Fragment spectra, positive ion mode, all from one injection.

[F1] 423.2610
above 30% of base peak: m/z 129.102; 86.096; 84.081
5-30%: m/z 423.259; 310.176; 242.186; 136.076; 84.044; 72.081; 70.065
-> Tentatively Lys-Leu-Tyr, CC(C)CC(NC(=O)C(N)CCCCN)C(=O)NC(Cc1ccc(O)cc1)C(=O)O or a related isomer (C21H34N4O5, [M+H]+). Class: Polypeptides. Eluted at 3.1 min.
Fragment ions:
70.065 C4H8N+
72.081 C4H10N+
84.044 C4H6NO+
84.081 C5H10N+
86.096 C5H12N+
129.102 C6H13N2O+
136.076 C8H10NO+
242.186 C12H24N3O2+ (C9H11NO3 lost)
310.176 C15H24N3O4+ (C6H11NO lost)
423.259 C21H35N4O5+ precursor
Structure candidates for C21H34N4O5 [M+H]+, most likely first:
24% Lys-Leu-Tyr, CC(C)CC(NC(=O)C(N)CCCCN)C(=O)NC(Cc1ccc(O)cc1)C(=O)O
13% Lys-Ile-Tyr, CCC(C)C(NC(=O)C(N)CCCCN)C(=O)NC(Cc1ccc(O)cc1)C(=O)O
11% Leu-Lys-Tyr, CC(C)CC(N)C(=O)NC(CCCCN)C(=O)NC(Cc1ccc(O)cc1)C(=O)O
52% other

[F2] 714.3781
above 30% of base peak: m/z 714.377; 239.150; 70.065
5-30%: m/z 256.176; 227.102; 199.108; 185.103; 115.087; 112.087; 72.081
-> Fragments with one fitting formula: 115.087 C5H11N2O+, 112.087 C5H10N3+, 72.081 C4H10N+, 70.065 C4H8N+. Often a marker: 70.065 (proline immonium); isomers are possible. Eluted at 3.1 min.

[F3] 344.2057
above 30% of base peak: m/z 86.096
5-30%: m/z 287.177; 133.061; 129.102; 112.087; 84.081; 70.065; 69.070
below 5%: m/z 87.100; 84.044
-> Fragments with one fitting formula: 129.102 C6H13N2O+, 112.087 C5H10N3+, 86.096 C5H12N+, 84.081 C5H10N+, 70.065 C4H8N+, 69.070 C5H9+. Often a marker: 86.096 (leucine or isoleucine immonium), 84.081 (lysine or pipecolate immonium), 70.065 (proline immonium); isomers are possible. Eluted at 3.1 min.

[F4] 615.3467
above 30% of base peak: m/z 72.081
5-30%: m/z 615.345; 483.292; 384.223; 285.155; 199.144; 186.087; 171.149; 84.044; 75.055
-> Candidate ion formulas, none certain: C25H51N4O13+ (100% of fragment height). Fragments with one fitting formula: 171.149 C9H19N2O+, 84.044 C4H6NO+, 75.055 C2H7N2O+, 72.081 C4H10N+. Often a marker: 84.044 (glutamate or glutamine fragment); isomers are possible. Eluted at 3.1 min.

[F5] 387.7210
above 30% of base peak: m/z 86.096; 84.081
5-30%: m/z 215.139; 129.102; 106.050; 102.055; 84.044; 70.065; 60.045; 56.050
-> Fragments with one fitting formula: 129.102 C6H13N2O+, 106.050 C3H8NO3+, 102.055 C4H8NO2+, 86.096 C5H12N+, 84.081 C5H10N+, 84.044 C4H6NO+, 70.065 C4H8N+, 60.045 C2H6NO+, 56.050 C3H6N+. Often a marker: 86.096 (leucine or isoleucine immonium), 84.081 (lysine or pipecolate immonium), 84.044 (glutamate or glutamine fragment); isomers are possible. Eluted at 3.1 min.

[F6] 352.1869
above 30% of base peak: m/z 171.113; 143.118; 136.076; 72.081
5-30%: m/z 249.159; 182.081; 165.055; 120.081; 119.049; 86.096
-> Tentatively Val-Ala-Tyr, CC(NC(=O)C(N)C(C)C)C(=O)NC(Cc1ccc(O)cc1)C(=O)O or a related isomer (C17H25N3O5, [M+H]+). Eluted at 3.1 min.
Fragment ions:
72.081 C4H10N+
86.096 C5H12N+
119.049 C8H7O+
120.081 C8H10N+
136.076 C8H10NO+
143.118 C7H15N2O+
165.055 C9H9O3+ (C8H17N3O2 lost)
171.113 C8H15N2O2+ (C9H11NO3 lost)
182.081 C9H12NO3+ (C8H14N2O2 lost)
249.159 C14H21N2O2+ (C3H5NO3 lost)
Structure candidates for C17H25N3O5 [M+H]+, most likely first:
54% Val-Ala-Tyr, CC(NC(=O)C(N)C(C)C)C(=O)NC(Cc1ccc(O)cc1)C(=O)O
46% other

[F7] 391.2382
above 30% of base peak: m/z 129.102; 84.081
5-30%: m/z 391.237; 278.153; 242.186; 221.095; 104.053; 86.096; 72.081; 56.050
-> Tentatively Leu-Lys-Met, CSCCC(NC(=O)C(CCCCN)NC(=O)C(N)CC(C)C)C(=O)O or a related isomer (C17H34N4O4S, [M+H]+). Class: Polypeptides. Eluted at 3.2 min.
Fragment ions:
56.050 C3H6N+
72.081 C4H10N+
84.081 C5H10N+
86.096 C5H12N+
104.053 C4H10NS+
129.102 C6H13N2O+
221.095 C8H17N2O3S+ (C9H18N2O lost)
242.186 C12H24N3O2+ (C5H11NO2S lost)
278.153 C11H24N3O3S+ (C6H11NO lost)
391.237 C17H35N4O4S+ precursor

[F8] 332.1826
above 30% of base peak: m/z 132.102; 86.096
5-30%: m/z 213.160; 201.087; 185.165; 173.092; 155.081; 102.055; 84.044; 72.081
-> Tentatively Ala-Glu-Ile, CCC(C)C(NC(=O)C(CCC(=O)O)NC(=O)C(C)N)C(=O)O or a related isomer (C14H25N3O6, [M+H]+). Eluted at 3.2 min.
Fragment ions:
72.081 C4H10N+
84.044 C4H6NO+
86.096 C5H12N+
102.055 C4H8NO2+
132.102 C6H14NO2+
155.081 C7H11N2O2+ (C7H15NO4 lost)
173.092 C7H13N2O3+ (C7H13NO3 lost)
185.165 C10H21N2O+ (C4H5NO5 lost)
201.087 C8H13N2O4+ (C6H13NO2 lost)
213.160 C11H21N2O2+ (C3H5NO4 lost)
Structure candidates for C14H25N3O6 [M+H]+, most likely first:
6% Glu-Ala-Ile, CCC(C)C(NC(=O)C(C)NC(=O)C(N)CCC(=O)O)C(=O)O
5% Ala-Glu-Ile, CCC(C)C(NC(=O)C(CCC(=O)O)NC(=O)C(C)N)C(=O)O
89% other

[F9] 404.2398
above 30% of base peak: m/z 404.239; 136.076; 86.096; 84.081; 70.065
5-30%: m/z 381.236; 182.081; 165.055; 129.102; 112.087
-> Candidate ion formulas, none certain: C18H34N3O7+ (78% of fragment height). Fragments with one fitting formula: 136.076 C8H10NO+, 129.102 C6H13N2O+, 112.087 C5H10N3+, 86.096 C5H12N+, 84.081 C5H10N+, 70.065 C4H8N+. Often a marker: 136.076 (tyrosine immonium), 86.096 (leucine or isoleucine immonium), 84.081 (lysine or pipecolate immonium); isomers are possible. Eluted at 3.2 min.

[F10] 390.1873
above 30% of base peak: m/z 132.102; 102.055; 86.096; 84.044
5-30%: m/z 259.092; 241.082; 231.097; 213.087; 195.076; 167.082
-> Tentatively Glu-Glu-Leu, CC(C)CC(NC(=O)C(CCC(=O)O)NC(=O)C(N)CCC(=O)O)C(=O)O or a related isomer (C16H27N3O8, [M+H]+). Eluted at 3.2 min.
Fragment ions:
84.044 C4H6NO+
86.096 C5H12N+
102.055 C4H8NO2+
132.102 C6H14NO2+
167.082 C8H11N2O2+
195.076 C9H11N2O3+ (C7H17NO5 lost)
213.087 C9H13N2O4+ (C7H15NO4 lost)
231.097 C9H15N2O5+ (C7H13NO3 lost)
241.082 C10H13N2O5+ (C6H15NO3 lost)
259.092 C10H15N2O6+ (C6H13NO2 lost)
Structure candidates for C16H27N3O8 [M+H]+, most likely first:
34% Glu-Glu-Leu, CC(C)CC(NC(=O)C(CCC(=O)O)NC(=O)C(N)CCC(=O)O)C(=O)O
10% Glu-Glu-Ile, CCC(C)C(NC(=O)C(CCC(=O)O)NC(=O)C(N)CCC(=O)O)C(=O)O
56% other

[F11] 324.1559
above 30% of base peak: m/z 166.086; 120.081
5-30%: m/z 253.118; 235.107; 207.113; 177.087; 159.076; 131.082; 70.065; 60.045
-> Likely Ala-Ser-Phe, CC(N)C(=O)NC(CO)C(=O)NC(Cc1ccccc1)C(=O)O or a close isomer (C15H21N3O5, [M+H]+). Class: Polypeptides. Eluted at 3.2 min.
Fragment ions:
60.045 C2H6NO+
70.065 C4H8N+
120.081 C8H10N+
131.082 C5H11N2O2+ (C10H11NO3 lost)
159.076 C6H11N2O3+ (C9H11NO2 lost)
166.086 C9H12NO2+ (C6H10N2O3 lost)
177.087 C6H13N2O4+ (C9H9NO lost)
207.113 C11H15N2O2+ (C4H7NO3 lost)
235.107 C12H15N2O3+ (C3H7NO2 lost)
253.118 C12H17N2O4+ (C3H5NO lost)
Structure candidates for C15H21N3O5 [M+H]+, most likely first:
77% Ala-Ser-Phe, CC(N)C(=O)NC(CO)C(=O)NC(Cc1ccccc1)C(=O)O
23% other

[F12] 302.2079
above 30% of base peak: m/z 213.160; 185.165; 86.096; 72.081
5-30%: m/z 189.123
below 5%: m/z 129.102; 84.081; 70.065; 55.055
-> Tentatively Ile-Val-Ala, CCC(C)C(N)C(=O)NC(C(=O)NC(C)C(=O)O)C(C)C or a related isomer (C14H27N3O4, [M+H]+). Class: Polypeptides. Eluted at 3.3 min.
Fragment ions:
72.081 C4H10N+
86.096 C5H12N+
185.165 C10H21N2O+ (C4H7NO3 lost)
189.123 C8H17N2O3+ (C6H11NO lost)
213.160 C11H21N2O2+ (C3H7NO2 lost)
Structure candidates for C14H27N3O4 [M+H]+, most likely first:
24% Ile-Val-Ala, CCC(C)C(N)C(=O)NC(C(=O)NC(C)C(=O)O)C(C)C
4% Val-Ile-Ala, CCC(C)C(NC(=O)C(N)C(C)C)C(=O)NC(C)C(=O)O
3% Leu-Val-Ala, CC(C)CC(N)C(=O)NC(C(=O)NC(C)C(=O)O)C(C)C
69% other

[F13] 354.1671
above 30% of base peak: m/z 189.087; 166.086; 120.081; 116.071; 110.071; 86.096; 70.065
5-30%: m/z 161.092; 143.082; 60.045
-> Likely Ser-Thr-Phe, CC(O)C(NC(=O)C(N)CO)C(=O)NC(Cc1ccccc1)C(=O)O or a close isomer (C16H23N3O6, [M+H]+). Class: Polypeptides. Eluted at 3.3 min.
Fragment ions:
60.045 C2H6NO+
70.065 C4H8N+
86.096 C5H12N+
110.071 C5H8N3+
116.071 C5H10NO2+
120.081 C8H10N+
143.082 C6H11N2O2+
161.092 C6H13N2O3+ (C10H11NO3 lost)
166.086 C9H12NO2+ (C7H12N2O4 lost)
189.087 C7H13N2O4+ (C9H11NO2 lost)
Structure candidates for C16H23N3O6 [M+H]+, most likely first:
72% Ser-Thr-Phe, CC(O)C(NC(=O)C(N)CO)C(=O)NC(Cc1ccccc1)C(=O)O
28% other

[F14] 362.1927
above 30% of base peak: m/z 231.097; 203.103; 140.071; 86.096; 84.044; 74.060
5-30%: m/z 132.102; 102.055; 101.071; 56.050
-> Tentatively Thr-Glu-Ile, CCC(C)C(NC(=O)C(CCC(=O)O)NC(=O)C(N)C(C)O)C(=O)O or a related isomer (C15H27N3O7, [M+H]+). Class: Polypeptides. Eluted at 3.3 min.
Fragment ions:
56.050 C3H6N+
74.060 C3H8NO+
84.044 C4H6NO+
86.096 C5H12N+
101.071 C4H9N2O+
102.055 C4H8NO2+
132.102 C6H14NO2+
140.071 C7H10NO2+
203.103 C8H15N2O4+ (C7H13NO3 lost)
231.097 C9H15N2O5+ (C6H13NO2 lost)
Structure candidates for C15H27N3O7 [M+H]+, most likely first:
25% Thr-Glu-Leu, CC(C)CC(NC(=O)C(CCC(=O)O)NC(=O)C(N)C(C)O)C(=O)O
9% Thr-Glu-Ile, CCC(C)C(NC(=O)C(CCC(=O)O)NC(=O)C(N)C(C)O)C(=O)O
66% other

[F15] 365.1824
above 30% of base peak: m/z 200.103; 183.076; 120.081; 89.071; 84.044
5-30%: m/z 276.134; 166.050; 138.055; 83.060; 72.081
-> Likely Ala-Gln-Phe, CC(N)C(=O)NC(CCC(N)=O)C(=O)NC(Cc1ccccc1)C(=O)O or a close isomer (C17H24N4O5, [M+H]+). Eluted at 3.3 min.
Fragment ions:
72.081 C4H10N+
83.060 C4H7N2+
84.044 C4H6NO+
89.071 C3H9N2O+
120.081 C8H10N+
138.055 C7H8NO2+
166.050 C8H8NO3+ (C9H17N3O2 lost)
183.076 C8H11N2O3+ (C9H14N2O2 lost)
200.103 C8H14N3O3+ (C9H11NO2 lost)
276.134 C14H18N3O3+ (C3H7NO2 lost)
Structure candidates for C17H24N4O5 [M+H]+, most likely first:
73% Ala-Gln-Phe, CC(N)C(=O)NC(CCC(N)=O)C(=O)NC(Cc1ccccc1)C(=O)O
27% other

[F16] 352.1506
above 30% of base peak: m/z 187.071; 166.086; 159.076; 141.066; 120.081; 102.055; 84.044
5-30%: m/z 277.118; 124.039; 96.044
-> Tentatively Gly-Glu-Phe, NCC(=O)NC(CCC(=O)O)C(=O)NC(Cc1ccccc1)C(=O)O or a related isomer (C16H21N3O6, [M+H]+). Eluted at 3.3 min.
Fragment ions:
84.044 C4H6NO+
96.044 C5H6NO+
102.055 C4H8NO2+
120.081 C8H10N+
124.039 C6H6NO2+
141.066 C6H9N2O2+
159.076 C6H11N2O3+ (C10H11NO3 lost)
166.086 C9H12NO2+ (C7H10N2O4 lost)
187.071 C7H11N2O4+ (C9H11NO2 lost)
277.118 C14H17N2O4+ (C2H5NO2 lost)
Structure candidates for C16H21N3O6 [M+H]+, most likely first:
67% Gly-Glu-Phe, NCC(=O)NC(CCC(=O)O)C(=O)NC(Cc1ccccc1)C(=O)O
4% Glu-Gly-Phe, NC(CCC(=O)O)C(=O)NCC(=O)NC(Cc1ccccc1)C(=O)O
29% other

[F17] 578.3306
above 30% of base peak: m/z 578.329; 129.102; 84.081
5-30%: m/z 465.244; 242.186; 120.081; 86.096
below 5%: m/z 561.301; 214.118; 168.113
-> Tentative composition C27H44N7O7+. Eluted at 3.3 min.
Fragment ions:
84.081 C5H10N+
86.096 C5H12N+
120.081 C8H10N+
129.102 C6H13N2O+
242.186 C12H24N3O2+
578.329 C27H44N7O7+ precursor

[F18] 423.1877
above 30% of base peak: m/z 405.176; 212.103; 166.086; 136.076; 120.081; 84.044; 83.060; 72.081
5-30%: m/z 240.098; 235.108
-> Ion C19H27N4O7+, likely [M+H]+ of C19H26N4O7; structure open. Eluted at 3.3 min.
Fragment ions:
72.081 C4H10N+
83.060 C4H7N2+
84.044 C4H6NO+
120.081 C8H10N+
136.076 C8H10NO+
166.086 C9H12NO2+
212.103 C9H14N3O3+
235.108 C12H15N2O3+ (C7H12N2O4 lost)
240.098 C10H14N3O4+ (C9H13NO3 lost)
405.176 C19H25N4O6+ (H2O lost)
Structure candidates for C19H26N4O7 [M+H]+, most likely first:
27% Gln-Glu-Phe, NC(=O)CCC(N)C(=O)NC(CCC(=O)O)C(=O)NC(Cc1ccccc1)C(=O)O
10% Glu-Gln-Phe, NC(=O)CCC(NC(=O)C(N)CCC(=O)O)C(=O)NC(Cc1ccccc1)C(=O)O
63% other

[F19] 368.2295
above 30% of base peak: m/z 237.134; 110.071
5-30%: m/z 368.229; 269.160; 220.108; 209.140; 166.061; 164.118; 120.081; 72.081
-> Tentatively CC(C)CC(NC(=O)C(Cc1cnc[nH]1)NC(=O)C(N)C(C)C)C(=O)O or a related isomer (C17H29N5O4, [M+H]+). Eluted at 3.3 min.
Fragment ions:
72.081 C4H10N+
110.071 C5H8N3+
120.081 C8H10N+
164.118 C9H14N3+
166.061 C7H8N3O2+
209.140 C10H17N4O+ (C7H13NO3 lost)
220.108 C11H14N3O2+ (C6H16N2O2 lost)
237.134 C11H17N4O2+ (C6H13NO2 lost)
269.160 C12H21N4O3+ (C5H9NO lost)
368.229 C17H30N5O4+ precursor
Structure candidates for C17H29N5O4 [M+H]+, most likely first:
12% CCC(C)C(NC(=O)C(Cc1cnc[nH]1)NC(=O)C(N)C(C)C)C(=O)O
12% CC(C)CC(NC(=O)C(Cc1cnc[nH]1)NC(=O)C(N)C(C)C)C(=O)O
76% other

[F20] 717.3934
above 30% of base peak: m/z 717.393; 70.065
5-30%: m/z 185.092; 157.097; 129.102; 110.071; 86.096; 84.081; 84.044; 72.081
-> Candidate ion formulas, none certain: C33H57N4O13+ (96% of fragment height). Fragments with one fitting formula: 157.097 C7H13N2O2+, 129.102 C6H13N2O+, 110.071 C5H8N3+, 86.096 C5H12N+, 84.081 C5H10N+, 84.044 C4H6NO+, 72.081 C4H10N+, 70.065 C4H8N+. Often a marker: 70.065 (proline immonium); isomers are possible. Eluted at 3.3 min.

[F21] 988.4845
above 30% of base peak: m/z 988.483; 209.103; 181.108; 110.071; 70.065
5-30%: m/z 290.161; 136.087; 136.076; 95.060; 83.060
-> Fragments with one fitting formula: 136.087 C7H10N3+, 136.076 C8H10NO+, 110.071 C5H8N3+, 95.060 C5H7N2+, 83.060 C4H7N2+, 70.065 C4H8N+. Often a marker: 136.076 (tyrosine immonium), 110.071 (histidine immonium), 70.065 (proline immonium); isomers are possible. Eluted at 3.3 min.

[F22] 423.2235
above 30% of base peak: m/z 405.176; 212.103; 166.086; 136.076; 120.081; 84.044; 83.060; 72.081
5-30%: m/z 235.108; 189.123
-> Tentative composition C20H31N4O6+. This spectrum alone may not be enough to confirm it. Eluted at 3.3 min.
Fragment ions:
72.081 C4H10N+
83.060 C4H7N2+
84.044 C4H6NO+
120.081 C8H10N+
136.076 C8H10NO+
166.086 C9H12NO2+
189.123 C8H17N2O3+
212.103 C9H14N3O3+
235.108 C12H15N2O3+ (C8H16N2O3 lost)
Structure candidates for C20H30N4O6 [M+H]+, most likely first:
42% Lys-Phe-Glu, NCCCCC(N)C(=O)NC(Cc1ccccc1)C(=O)NC(CCC(=O)O)C(=O)O
58% other

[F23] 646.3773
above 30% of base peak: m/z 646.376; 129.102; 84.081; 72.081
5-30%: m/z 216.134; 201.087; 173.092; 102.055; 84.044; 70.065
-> Ion C28H52N7O10+, likely [M+H]+ of C28H51N7O10; structure open. Eluted at 3.3 min.
Fragment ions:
70.065 C4H8N+
72.081 C4H10N+
84.044 C4H6NO+
84.081 C5H10N+
102.055 C4H8NO2+
129.102 C6H13N2O+
173.092 C7H13N2O3+
201.087 C8H13N2O4+
216.134 C9H18N3O3+
646.376 C28H52N7O10+ precursor

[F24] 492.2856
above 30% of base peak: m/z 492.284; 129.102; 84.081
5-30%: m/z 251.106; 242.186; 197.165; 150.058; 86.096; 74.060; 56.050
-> Tentative composition C21H42N5O6S+. Class: Polypeptides. Eluted at 3.3 min.
Fragment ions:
56.050 C3H6N+
74.060 C3H8NO+
84.081 C5H10N+
86.096 C5H12N+
129.102 C6H13N2O+
150.058 C5H12NO2S+
197.165 C11H21N2O+
242.186 C12H24N3O2+
251.106 C9H19N2O4S+
492.284 C21H42N5O6S+ precursor

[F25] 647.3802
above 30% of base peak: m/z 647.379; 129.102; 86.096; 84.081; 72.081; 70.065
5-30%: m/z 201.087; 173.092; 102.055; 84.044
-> Tentative composition C28H52N7O10+. The selected precursor is its M+1 isotope peak. Eluted at 3.3 min.

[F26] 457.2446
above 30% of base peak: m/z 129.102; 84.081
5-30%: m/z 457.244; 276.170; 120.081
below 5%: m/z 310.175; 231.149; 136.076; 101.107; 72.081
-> Tentatively NCCCCC(N)C(=O)NC(Cc1ccccc1)C(=O)NC(Cc1ccc(O)cc1)C(=O)O or a related isomer (C24H32N4O5, [M+H]+). Eluted at 3.3 min.
Fragment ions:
84.081 C5H10N+
120.081 C8H10N+
129.102 C6H13N2O+
231.149 C14H19N2O+
276.170 C15H22N3O2+ (C9H11NO3 lost)
310.175 C15H24N3O4+ (C9H9NO lost)
457.244 C24H33N4O5+ precursor
Structure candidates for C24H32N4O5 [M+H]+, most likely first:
61% NCCCCC(N)C(=O)NC(Cc1ccccc1)C(=O)NC(Cc1ccc(O)cc1)C(=O)O
4% Lys-Tyr-Phe, NCCCCC(N)C(=O)NC(Cc1ccc(O)cc1)C(=O)NC(Cc1ccccc1)C(=O)O
3% Phe-Lys-Tyr, NCCCCC(NC(=O)C(N)Cc1ccccc1)C(=O)NC(Cc1ccc(O)cc1)C(=O)O
32% other

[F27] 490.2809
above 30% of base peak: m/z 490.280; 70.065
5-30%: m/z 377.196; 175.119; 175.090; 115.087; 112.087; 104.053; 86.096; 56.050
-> Ion C20H40N7O5S+, likely [M+H]+ of C20H39N7O5S; structure open. Eluted at 3.4 min.
Fragment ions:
56.050 C3H6N+
70.065 C4H8N+
86.096 C5H12N+
104.053 C4H10NS+
112.087 C5H10N3+
115.087 C5H11N2O+
175.090 C7H15N2OS+
175.119 C6H15N4O2+
377.196 C14H29N6O4S+ (C6H11NO lost)
490.280 C20H40N7O5S+ precursor

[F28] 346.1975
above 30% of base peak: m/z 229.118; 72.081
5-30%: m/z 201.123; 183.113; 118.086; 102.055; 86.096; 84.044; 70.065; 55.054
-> Ion C15H28N3O6+, likely [M+H]+ of C15H27N3O6; structure open. Eluted at 3.4 min.
Fragment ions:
55.054 C4H7+
70.065 C4H8N+
72.081 C4H10N+
84.044 C4H6NO+
86.096 C5H12N+
102.055 C4H8NO2+
118.086 C5H12NO2+
183.113 C9H15N2O2+ (C6H13NO4 lost)
201.123 C9H17N2O3+ (C6H11NO3 lost)
229.118 C10H17N2O4+ (C5H11NO2 lost)
Structure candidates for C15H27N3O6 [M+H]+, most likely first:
28% Val-Glu-Val, CC(C)C(N)C(=O)NC(CCC(=O)O)C(=O)NC(C(=O)O)C(C)C
10% Glu-Val-Val, CC(C)C(NC(=O)C(NC(=O)C(N)CCC(=O)O)C(C)C)C(=O)O
62% other

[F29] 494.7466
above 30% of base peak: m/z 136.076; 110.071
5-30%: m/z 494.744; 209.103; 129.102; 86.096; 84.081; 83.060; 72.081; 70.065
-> Fragments with one fitting formula: 136.076 C8H10NO+, 129.102 C6H13N2O+, 110.071 C5H8N3+, 86.096 C5H12N+, 84.081 C5H10N+, 83.060 C4H7N2+, 72.081 C4H10N+, 70.065 C4H8N+. Often a marker: 136.076 (tyrosine immonium), 110.071 (histidine immonium), 86.096 (leucine or isoleucine immonium); isomers are possible. Eluted at 3.4 min.

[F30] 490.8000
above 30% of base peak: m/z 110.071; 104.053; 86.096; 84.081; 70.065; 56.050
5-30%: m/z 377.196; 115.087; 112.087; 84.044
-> Fragments with one fitting formula: 115.087 C5H11N2O+, 112.087 C5H10N3+, 110.071 C5H8N3+, 86.096 C5H12N+, 84.081 C5H10N+, 84.044 C4H6NO+, 70.065 C4H8N+, 56.050 C3H6N+. Often a marker: 110.071 (histidine immonium), 86.096 (leucine or isoleucine immonium), 84.081 (lysine or pipecolate immonium); isomers are possible. Eluted at 3.4 min.

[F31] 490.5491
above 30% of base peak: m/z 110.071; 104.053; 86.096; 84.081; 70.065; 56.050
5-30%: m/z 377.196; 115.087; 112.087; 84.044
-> Fragments with one fitting formula: 115.087 C5H11N2O+, 112.087 C5H10N3+, 110.071 C5H8N3+, 86.096 C5H12N+, 84.081 C5H10N+, 84.044 C4H6NO+, 70.065 C4H8N+, 56.050 C3H6N+. Often a marker: 110.071 (histidine immonium), 86.096 (leucine or isoleucine immonium), 84.081 (lysine or pipecolate immonium); isomers are possible. Eluted at 3.4 min.

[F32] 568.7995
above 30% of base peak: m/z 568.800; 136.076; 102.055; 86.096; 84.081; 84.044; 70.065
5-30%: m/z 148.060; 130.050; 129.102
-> Fragments with one fitting formula: 148.060 C5H10NO4+, 136.076 C8H10NO+, 130.050 C5H8NO3+, 129.102 C6H13N2O+, 102.055 C4H8NO2+, 86.096 C5H12N+, 84.081 C5H10N+, 84.044 C4H6NO+, 70.065 C4H8N+. Often a marker: 136.076 (tyrosine immonium), 86.096 (leucine or isoleucine immonium), 84.081 (lysine or pipecolate immonium); isomers are possible. Eluted at 3.4 min.

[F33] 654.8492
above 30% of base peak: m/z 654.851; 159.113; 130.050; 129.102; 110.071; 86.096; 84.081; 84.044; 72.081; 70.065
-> Fragments with one fitting formula: 159.113 C7H15N2O2+, 130.050 C5H8NO3+, 129.102 C6H13N2O+, 110.071 C5H8N3+, 86.096 C5H12N+, 84.081 C5H10N+, 84.044 C4H6NO+, 72.081 C4H10N+, 70.065 C4H8N+. Often a marker: 110.071 (histidine immonium), 86.096 (leucine or isoleucine immonium), 84.081 (lysine or pipecolate immonium); isomers are possible. Eluted at 3.4 min.

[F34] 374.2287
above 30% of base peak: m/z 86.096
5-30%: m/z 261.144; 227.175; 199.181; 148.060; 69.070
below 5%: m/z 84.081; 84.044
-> Tentatively Ile-Ile-Glu, CCC(C)C(N)C(=O)NC(C(=O)NC(CCC(=O)O)C(=O)O)C(C)CC or a related isomer (C17H31N3O6, [M+H]+). Eluted at 3.4 min.
Fragment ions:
69.070 C5H9+
86.096 C5H12N+
148.060 C5H10NO4+
199.181 C11H23N2O+ (C6H9NO5 lost)
227.175 C12H23N2O2+ (C5H9NO4 lost)
261.144 C11H21N2O5+ (C6H11NO lost)
Structure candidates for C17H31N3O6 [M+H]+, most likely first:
17% Ile-Ile-Glu, CCC(C)C(N)C(=O)NC(C(=O)NC(CCC(=O)O)C(=O)O)C(C)CC
10% Leu-Leu-Glu, CC(C)CC(N)C(=O)NC(CC(C)C)C(=O)NC(CCC(=O)O)C(=O)O
7% Ile-Leu-Glu, CCC(C)C(N)C(=O)NC(CC(C)C)C(=O)NC(CCC(=O)O)C(=O)O
5% Leu-Ile-Glu, CCC(C)C(NC(=O)C(N)CC(C)C)C(=O)NC(CCC(=O)O)C(=O)O
61% other

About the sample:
Source: Homo sapiens
Acquired on: Q Exactive
Sample: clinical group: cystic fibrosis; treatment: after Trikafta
Study: Metabolome Dynamics after Trikafta Administration in Cystic Fibrosis
Tags: Cystic fibrosis, TRIKAFTA
MassIVE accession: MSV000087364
